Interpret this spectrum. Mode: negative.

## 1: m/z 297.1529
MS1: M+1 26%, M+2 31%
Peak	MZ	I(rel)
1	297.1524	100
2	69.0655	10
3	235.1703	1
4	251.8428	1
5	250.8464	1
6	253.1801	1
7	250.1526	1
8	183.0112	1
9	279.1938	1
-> Ion formula C16H25O3S-; adduct and structure open. A better scan would help confirm this. Elutes at 71 s. CE 21.5.

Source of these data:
Organism: Solanum lycopersicum
Instrument: Thermo Q Exactive Plus Orbitrap
Preparation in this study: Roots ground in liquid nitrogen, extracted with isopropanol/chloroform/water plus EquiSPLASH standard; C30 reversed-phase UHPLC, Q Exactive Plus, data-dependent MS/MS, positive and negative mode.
Run details: treatment: hypoxia (48 h waterlogging); extract: isopropanol/chloroform/methanol lipid extraction; strain: Moneymaker; material: roots; method: C30 reversed phase, negative mode
Dataset: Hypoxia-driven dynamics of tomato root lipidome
